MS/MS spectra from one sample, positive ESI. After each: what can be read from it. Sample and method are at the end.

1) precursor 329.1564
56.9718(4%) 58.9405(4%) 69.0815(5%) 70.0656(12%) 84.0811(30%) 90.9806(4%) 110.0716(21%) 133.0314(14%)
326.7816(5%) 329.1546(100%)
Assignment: Small ions: 110.0716 C5H8N3+, 84.0811 C5H10N+, 70.0656 C4H8N+. Possible markers: 110.0716 (histidine immonium), 84.0811 (lysine or pipecolate immonium), 70.0656 (proline immonium). It comes off at 0.7 min.

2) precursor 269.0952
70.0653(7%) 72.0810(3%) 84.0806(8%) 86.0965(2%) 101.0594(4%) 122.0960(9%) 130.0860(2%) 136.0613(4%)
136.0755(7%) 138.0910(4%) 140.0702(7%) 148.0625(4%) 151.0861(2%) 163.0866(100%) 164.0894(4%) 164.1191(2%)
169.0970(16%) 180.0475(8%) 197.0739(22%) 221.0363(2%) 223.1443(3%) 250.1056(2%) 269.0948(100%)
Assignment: Candidate ion formulas, none certain: C12H17N2O3S+ 0.80. The first would be C12H16N2O3S as [M+H]+. If C12H17N2O3S+: fragment formulas: 197.0739 C9H13N2OS+, 180.0475 C9H10NOS+, 169.0970 C8H13N2O2+, 163.0866 C9H11N2O+, 140.0702 C7H10NO2+, 138.0910 C8H12NO+, 136.0755 C8H10NO+, 122.0960 C8H12N+, 84.0806 C5H10N+, 70.0653 C4H8N+. It comes off at 0.7 min.

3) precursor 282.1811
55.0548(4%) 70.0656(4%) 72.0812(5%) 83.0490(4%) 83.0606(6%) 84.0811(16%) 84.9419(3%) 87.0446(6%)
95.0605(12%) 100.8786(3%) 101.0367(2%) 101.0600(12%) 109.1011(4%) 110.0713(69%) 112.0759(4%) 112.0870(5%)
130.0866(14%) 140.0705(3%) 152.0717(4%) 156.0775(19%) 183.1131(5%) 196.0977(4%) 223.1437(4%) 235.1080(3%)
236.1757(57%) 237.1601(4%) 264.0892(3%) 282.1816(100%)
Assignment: [M+H]+ of C14H23N3O3; probably 3-(1H-imidazol-5-yl)-2-(octanoylamino)propanoic acid, CCCCCCCC(=O)NC(Cc1cnc[nH]1)C(=O)O or a near isomer. It comes off at 0.7 min.
Possible structures for C14H23N3O3 [M+H]+ (probability): 0.21 3-(1H-imidazol-5-yl)-2-(octanoylamino)propanoic acid, CCCCCCCC(=O)NC(Cc1cnc[nH]1)C(=O)O; 0.79 not listed
Peak assignments: m/z 55.0548 C4H7+; m/z 70.0656 C4H8N+; m/z 72.0812 C4H10N+; m/z 83.0490 C5H7O+; m/z 83.0606 C4H7N2+; m/z 84.0811 C5H10N+; m/z 87.0446 C4H7O2+; m/z 95.0605 C5H7N2+; m/z 101.0600 C5H9O2+; m/z 109.1011 C8H13+; m/z 110.0713 C5H8N3+; m/z 112.0870 C5H10N3+; m/z 130.0866 C6H12NO2+; m/z 140.0705 C7H10NO2+; m/z 156.0775 C6H10N3O2+; m/z 183.1131 C9H15N2O2+ (C5H9NO lost); m/z 196.0977 C10H14NO3+ (C4H10N2 lost); m/z 223.1437 C12H19N2O2+ (C2H5NO lost); m/z 236.1757 C13H22N3O+ (CH2O2 lost); m/z 237.1601 C13H21N2O2+ (CH3NO lost); m/z 282.1816 C14H24N3O3+ precursor

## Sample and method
Organism: Mus musculus
Instrument: Q Exactive
Preparation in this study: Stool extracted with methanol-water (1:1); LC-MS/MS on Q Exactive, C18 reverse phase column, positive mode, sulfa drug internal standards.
Latitude and longitude as deposited: 42.06 N, 87.67 W
Material: stool
Extract: methanol-water (1:1)
Time: surgery
Sleep: ad libitum
Method: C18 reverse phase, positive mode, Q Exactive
Strain: C57BL/6N
Treatment: BBS (control)
Dataset: ONR Primary - Stool
Keywords: sleep, GNPS, ONR, Stool, Metabolomics
